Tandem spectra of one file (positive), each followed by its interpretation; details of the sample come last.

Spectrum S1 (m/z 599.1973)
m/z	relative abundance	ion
107.049	100	C7H7O+ hydroxybenzyl
235.059	29	C12H11O5+
247.060	22	C13H11O5+
259.059	29	C14H11O5+
277.071	24	C14H13O6+
301.070	30	C16H13O6+
329.102	36	C18H17O6+
341.101	35	C19H17O6+
353.102	48
365.102	40
377.102	19
383.113	43
395.112	70
396.117	18
407.112	45
419.113	47	C24H19O7+
425.122	19
431.128	37
449.123	27	C25H21O8+
461.128	24	C19H25O13+
479.134	25	C26H23O9+
497.144	24	C26H25O10+
ID: Likely Phloretin + C-Hex, C-Hex, O=C(CCc1ccc(O)cc1)c1c(O)c(C2OC(CO)C(O)C(O)C2O)c(O)c(C2OC(CO)C(O)C(O)C2O)c1O (C27H34O15, [M+H]+). Likely class: Linear 1,3-diarylpropanoids. Confidence 0.76. Retention 225 s.
Ranked candidates for C27H34O15 [M+H]+: 76% Phloretin + C-Hex, C-Hex, O=C(CCc1ccc(O)cc1)c1c(O)c(C2OC(CO)C(O)C(O)C2O)c(O)c(C2OC(CO)C(O)C(O)C2O)c1O | 4% O=C(CCc1cc(C2OC(CO)C(O)C(O)C2O)c(O)c(C2OC(CO)C(O)C(O)C2O)c1)c1c(O)cc(O)cc1O | 20% none of these

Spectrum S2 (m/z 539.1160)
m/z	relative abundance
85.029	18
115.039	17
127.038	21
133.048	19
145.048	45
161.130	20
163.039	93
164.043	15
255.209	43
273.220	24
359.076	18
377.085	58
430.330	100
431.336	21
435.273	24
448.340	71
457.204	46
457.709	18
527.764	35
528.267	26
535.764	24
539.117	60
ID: Ion C25H24NaO12+, likely [M+Na]+ of C25H24O12; structure open. Some main peaks are unassigned, so the spectrum may be mixed. Retention 245 s.

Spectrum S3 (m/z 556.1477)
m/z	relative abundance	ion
153.017	100	C7H5O4+
154.022	13
179.035	6
273.076	29	C15H13O5+
274.079	4
ID: Tentative composition C24H30NO12S+. Confidence 0.69. Retention 193 s.

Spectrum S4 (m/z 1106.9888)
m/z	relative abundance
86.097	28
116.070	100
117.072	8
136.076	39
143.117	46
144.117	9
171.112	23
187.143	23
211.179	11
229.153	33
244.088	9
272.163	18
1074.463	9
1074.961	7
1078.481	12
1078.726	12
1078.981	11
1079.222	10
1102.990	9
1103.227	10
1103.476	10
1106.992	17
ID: Fragments with one fitting formula: 136.076 C8H10NO+, 116.070 C5H10NO2+, 86.097 C5H12N+. Often a marker: 136.076 (tyrosine immonium), 86.097 (leucine or isoleucine immonium); isomers are possible. Retention 317 s.

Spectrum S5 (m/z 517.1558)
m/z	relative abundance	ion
135.044	8	C8H7O2+
145.028	11	C9H5O2+
163.038	100	C9H7O3+
164.041	14
ID: [M+H]+ of C22H28O14; a weak lead is O=C(C=Cc1ccc(OC2OC(CO)C(O)C(O)C2O)c(O)c1)OC1CC(O)(C(=O)O)CC(O)C1O or something close to it. Confidence 0.52. Retention 106 s.
Ranked candidates for C22H28O14 [M+H]+: 19% O=C(C=Cc1ccc(OC2OC(CO)C(O)C(O)C2O)c(O)c1)OC1CC(O)(C(=O)O)CC(O)C1O | 6% 4-O-(4-O-glucopyranosylcaffeoyl)quinic acid, O=C(C=Cc1ccc(OC2OC(CO)C(O)C(O)C2O)c(O)c1)OC1C(O)CC(O)(C(=O)O)CC1O | 75% none of these

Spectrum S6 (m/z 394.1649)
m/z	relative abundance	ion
116.016	36	C4H6NOS+
127.055	12
130.048	8
142.035	6	C2H8NO6+
144.011	28	C5H6NO2S+
145.068	24	C7H13OS+
162.022	100	C5H8NO3S+
162.096	5
164.019	5	C4H6NO6+
173.065	4
248.093	16
319.129	11	C13H23N2O5S+ (loss of C2H5NO2)
ID: [M+H]+ of C15H27N3O7S; a weak lead is CCCC(O)CSCC(NC(=O)CCC(N)C(=O)O)C(=O)NCC(=O)O or something close to it. Likely class: Carboxylic acids and derivatives. Confidence 0.52. Retention 58 s.
Ranked candidates for C15H27N3O7S [M+H]+: 9% NC(CCC(=O)NC(CSCCCCCO)C(=O)NCC(=O)O)C(=O)O | 9% CC(C)(CCO)SCC(NC(=O)CCC(N)C(=O)O)C(=O)NCC(=O)O | 5% CCCC(O)CSCC(NC(=O)CCC(N)C(=O)O)C(=O)NCC(=O)O | 77% none of these

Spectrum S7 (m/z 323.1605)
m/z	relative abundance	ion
117.033	16	C8H5O+
135.043	7	C8H7O2+
143.071	5	C7H11O3+
144.081	53	C10H10N+
145.027	85	C9H5O2+
145.083	6
149.060	13	C9H9O2+
156.079	23	C11H10N+
158.094	7
163.039	63	C9H7O3+
177.053	100	C10H9O3+
178.058	8
186.092	12	C12H12NO+
ID: Ion C16H23N2O5+, likely [M+H]+ of C16H22N2O5; structure open. Confidence 0.77. Retention 82 s.

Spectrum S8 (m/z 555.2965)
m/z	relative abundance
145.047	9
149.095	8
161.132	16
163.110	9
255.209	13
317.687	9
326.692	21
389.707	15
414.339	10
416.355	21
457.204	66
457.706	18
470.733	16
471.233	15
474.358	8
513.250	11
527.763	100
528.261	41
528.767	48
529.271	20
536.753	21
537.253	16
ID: Neutral losses: C3H6 to 513.250. Fragments with one fitting formula: 161.132 C12H17+. Retention 271 s.

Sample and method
Species: Solanum lycopersicum
MS platform: maXis
Run details: organic: yes; treatment: fresh; method: C18 reverse phase, positive ESI, maXis Impact; material: tomato fruit; strain: cherry tomato; extract: ethanol-water (19:1); setting: Grocery Store
Title: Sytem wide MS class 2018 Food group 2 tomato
